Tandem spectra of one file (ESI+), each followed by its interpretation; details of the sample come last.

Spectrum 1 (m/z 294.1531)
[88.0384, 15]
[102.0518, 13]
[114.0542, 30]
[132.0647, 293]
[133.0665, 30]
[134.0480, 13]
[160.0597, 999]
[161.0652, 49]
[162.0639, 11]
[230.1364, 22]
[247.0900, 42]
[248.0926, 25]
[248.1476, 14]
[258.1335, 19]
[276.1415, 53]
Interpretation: Ion C12H24NO7+, likely [M+H]+ of C12H23NO7; structure open. Class: Carboxylic acids and derivatives. Retention time: 0.5 min.
Assigned peaks: 132.0647 C5H10NO3+; 160.0597 C6H10NO4+; 276.1415 C12H22NO6+

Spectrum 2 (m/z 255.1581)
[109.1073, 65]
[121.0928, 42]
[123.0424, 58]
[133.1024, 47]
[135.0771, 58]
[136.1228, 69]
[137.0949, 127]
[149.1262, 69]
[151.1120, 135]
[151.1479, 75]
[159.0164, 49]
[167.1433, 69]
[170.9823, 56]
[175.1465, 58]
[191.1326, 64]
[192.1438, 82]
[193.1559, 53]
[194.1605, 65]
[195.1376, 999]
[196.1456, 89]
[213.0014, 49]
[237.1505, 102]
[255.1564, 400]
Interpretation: Ion C14H23O4+, likely [M+H]+ of C14H22O4; structure open. This scan alone may not settle the call. Retention time: 3.7 min.
Assigned peaks: 123.0424 C7H7O2+; 137.0949 C9H13O+; 151.1120 C10H15O+; 151.1479 C11H19+; 167.1433 C11H19O+; 175.1465 C13H19+; 193.1559 C13H21O+; 195.1376 C12H19O2+; 255.1564 C14H23O4+ (precursor)

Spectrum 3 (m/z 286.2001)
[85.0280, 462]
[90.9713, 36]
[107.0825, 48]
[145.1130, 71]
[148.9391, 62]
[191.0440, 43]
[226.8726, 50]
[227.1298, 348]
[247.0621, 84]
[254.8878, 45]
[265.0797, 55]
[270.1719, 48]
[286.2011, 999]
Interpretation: Ion formula probably C15H28NO4+. Retention time: 2.9 min.

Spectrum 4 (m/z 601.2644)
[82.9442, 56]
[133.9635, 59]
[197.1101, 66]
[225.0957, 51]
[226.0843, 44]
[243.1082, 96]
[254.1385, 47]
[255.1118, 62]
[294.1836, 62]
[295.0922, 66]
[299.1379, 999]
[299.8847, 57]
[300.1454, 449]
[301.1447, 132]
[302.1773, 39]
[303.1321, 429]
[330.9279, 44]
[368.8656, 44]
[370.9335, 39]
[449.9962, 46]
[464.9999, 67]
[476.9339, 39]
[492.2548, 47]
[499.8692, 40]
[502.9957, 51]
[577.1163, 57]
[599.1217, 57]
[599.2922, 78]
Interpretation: Ion formula probably C33H37N4O7+. Class: Tetrapyrroles and derivatives. Retention time: 3.6 min.
Assigned peaks: 226.0843 C14H12NO2+; 243.1082 C9H15N4O4+; 254.1385 C13H20NO4+; 255.1118 C15H15N2O2+; 294.1836 C20H24NO+; 299.1379 C17H19N2O3+; 303.1321 C16H19N2O4+

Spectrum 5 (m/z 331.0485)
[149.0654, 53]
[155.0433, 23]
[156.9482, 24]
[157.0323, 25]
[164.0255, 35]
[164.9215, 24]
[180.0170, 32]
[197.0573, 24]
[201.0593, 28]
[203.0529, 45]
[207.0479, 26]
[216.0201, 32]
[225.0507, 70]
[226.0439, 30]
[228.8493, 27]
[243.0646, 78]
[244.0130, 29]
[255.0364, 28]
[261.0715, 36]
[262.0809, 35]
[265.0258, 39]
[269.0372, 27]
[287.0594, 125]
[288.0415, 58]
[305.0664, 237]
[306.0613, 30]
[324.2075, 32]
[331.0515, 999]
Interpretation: Neutral losses: HNCO to 288.0415, CO2 to 287.0594. Formula: undetermined. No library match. Retention time: 0.3 min.

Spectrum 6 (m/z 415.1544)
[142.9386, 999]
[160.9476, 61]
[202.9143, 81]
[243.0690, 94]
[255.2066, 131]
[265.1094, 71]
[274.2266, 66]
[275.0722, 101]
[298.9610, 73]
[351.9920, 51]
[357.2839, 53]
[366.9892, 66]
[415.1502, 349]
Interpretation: Formula candidates: C21H29ClKN2O2+, score 0.79. If right, neutral C21H29ClN2O2, [M+K]+. Assuming C21H29ClKN2O2+: peaks explained: 275.0722 C13H17ClKN2+, 255.2066 C14H27N2O2+, 243.0690 C14H12ClN2+, 142.9386 C2HClKN2O+. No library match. Retention time: 3.4 min.

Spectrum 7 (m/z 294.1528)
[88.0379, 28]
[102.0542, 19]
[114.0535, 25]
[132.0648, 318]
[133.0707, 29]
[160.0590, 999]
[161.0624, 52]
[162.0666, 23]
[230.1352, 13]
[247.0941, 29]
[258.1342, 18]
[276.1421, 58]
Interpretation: Ion C12H24NO7+, likely [M+H]+ of C12H23NO7; structure open. Class: Carboxylic acids and derivatives. Retention time: 0.4 min.
Assigned peaks: 132.0648 C5H10NO3+; 160.0590 C6H10NO4+; 276.1421 C12H22NO6+

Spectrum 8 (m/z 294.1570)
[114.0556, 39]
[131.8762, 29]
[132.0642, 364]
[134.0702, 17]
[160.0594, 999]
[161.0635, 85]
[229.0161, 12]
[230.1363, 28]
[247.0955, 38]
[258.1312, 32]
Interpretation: Ion C12H24NO7+, likely [M+H]+ of C12H23NO7; structure open. Class: Carboxylic acids and derivatives. Retention time: 0.6 min.
Assigned peaks: 132.0642 C5H10NO3+; 160.0594 C6H10NO4+

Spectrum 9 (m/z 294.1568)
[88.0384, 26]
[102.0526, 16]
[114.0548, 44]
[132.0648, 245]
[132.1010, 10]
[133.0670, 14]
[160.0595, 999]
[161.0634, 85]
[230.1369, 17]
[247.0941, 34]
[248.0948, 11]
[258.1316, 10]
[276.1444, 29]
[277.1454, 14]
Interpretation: Ion C12H24NO7+, likely [M+H]+ of C12H23NO7; structure open. Class: Carboxylic acids and derivatives. Retention time: 0.5 min.
Assigned peaks: 114.0548 C5H8NO2+; 132.0648 C5H10NO3+; 160.0595 C6H10NO4+

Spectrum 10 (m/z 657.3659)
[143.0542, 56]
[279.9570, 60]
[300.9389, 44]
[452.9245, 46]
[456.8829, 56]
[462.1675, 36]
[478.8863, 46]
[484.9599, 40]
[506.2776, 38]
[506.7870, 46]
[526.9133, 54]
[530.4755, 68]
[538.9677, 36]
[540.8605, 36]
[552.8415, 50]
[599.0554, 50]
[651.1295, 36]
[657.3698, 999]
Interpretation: Ion formula probably C28H58NaO15+. Another ion of the same compound would help confirm this. Retention time: 2.7 min.

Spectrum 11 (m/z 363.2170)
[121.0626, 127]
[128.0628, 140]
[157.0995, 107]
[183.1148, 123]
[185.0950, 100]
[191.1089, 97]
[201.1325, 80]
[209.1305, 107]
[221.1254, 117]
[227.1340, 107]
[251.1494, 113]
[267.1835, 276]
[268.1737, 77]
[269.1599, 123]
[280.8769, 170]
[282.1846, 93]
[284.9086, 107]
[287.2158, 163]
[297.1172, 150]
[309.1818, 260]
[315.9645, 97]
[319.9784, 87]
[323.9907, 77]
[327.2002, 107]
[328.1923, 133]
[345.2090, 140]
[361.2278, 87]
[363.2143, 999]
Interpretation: Ion formula probably C21H31O5+. Retention time: 3.1 min.

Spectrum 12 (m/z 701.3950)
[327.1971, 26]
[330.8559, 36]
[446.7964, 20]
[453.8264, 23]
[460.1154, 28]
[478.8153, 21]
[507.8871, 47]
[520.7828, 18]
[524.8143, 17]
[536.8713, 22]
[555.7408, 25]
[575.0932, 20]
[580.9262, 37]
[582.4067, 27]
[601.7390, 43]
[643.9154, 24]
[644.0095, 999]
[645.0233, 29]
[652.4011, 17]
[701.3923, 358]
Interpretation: Ion formula probably C30H62NaO16+. Another ion of the same compound would help confirm this. Much of the strong signal is not assigned to this ion. Retention time: 2.8 min.

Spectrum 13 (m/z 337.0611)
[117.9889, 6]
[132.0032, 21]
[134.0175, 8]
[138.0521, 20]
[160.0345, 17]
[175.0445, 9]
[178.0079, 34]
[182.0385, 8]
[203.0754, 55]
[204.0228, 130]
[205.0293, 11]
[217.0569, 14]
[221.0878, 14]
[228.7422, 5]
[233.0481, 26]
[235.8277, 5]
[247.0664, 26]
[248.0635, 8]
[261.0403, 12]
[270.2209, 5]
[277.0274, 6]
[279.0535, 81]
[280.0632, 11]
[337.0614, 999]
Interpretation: Ion formula probably C10H9N8O6+. This scan alone may not settle the call. Retention time: 0.3 min.
Assigned peaks: 178.0079 C3H4N3O6+; 247.0664 C8H7N8O2+; 277.0274 C9H5N6O5+; 337.0614 C10H9N8O6+ (precursor)
Ranked candidates for C5H4N4O3 [2M+H]+: Uric acid, O=c1[nH]c(=O)c2[nH]c(O)nc2[nH]1 0.30; not listed 0.70

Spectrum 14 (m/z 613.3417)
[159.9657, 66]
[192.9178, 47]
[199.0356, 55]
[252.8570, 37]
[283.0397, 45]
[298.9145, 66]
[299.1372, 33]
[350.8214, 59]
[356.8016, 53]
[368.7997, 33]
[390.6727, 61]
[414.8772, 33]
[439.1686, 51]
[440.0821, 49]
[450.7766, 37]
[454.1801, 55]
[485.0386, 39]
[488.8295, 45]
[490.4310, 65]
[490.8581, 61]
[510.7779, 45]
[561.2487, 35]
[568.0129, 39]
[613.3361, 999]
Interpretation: Ion formula probably C26H54NaO14+. Another ion of the same compound would help confirm this. Retention time: 2.7 min.

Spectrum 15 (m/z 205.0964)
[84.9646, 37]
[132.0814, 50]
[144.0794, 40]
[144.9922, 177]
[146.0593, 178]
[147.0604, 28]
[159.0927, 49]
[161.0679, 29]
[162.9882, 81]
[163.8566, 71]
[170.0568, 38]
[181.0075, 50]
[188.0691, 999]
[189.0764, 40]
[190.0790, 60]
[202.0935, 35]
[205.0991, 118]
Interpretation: Likely Tryptophan, NC(Cc1c[nH]c2ccccc12)C(=O)O (C11H12N2O2, [M+H]+). Class: Indoles and derivatives. This scan alone may not settle the call. Retention time: 1.3 min.
Assigned peaks: 132.0814 C9H10N+ (piece *Cc1c[nH]c2ccccc12); 146.0593 C9H8NO+; 159.0927 C10H11N2+ tryptophan immonium; 188.0691 C11H10NO2+
Ranked candidates for C11H12N2O2 [M+H]+: Tryptophan, NC(Cc1c[nH]c2ccccc12)C(=O)O 0.72; not listed 0.28

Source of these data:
Organism or sample type: Homo sapiens
Instrument: maXis
Title: DrugMetabolism
Accession: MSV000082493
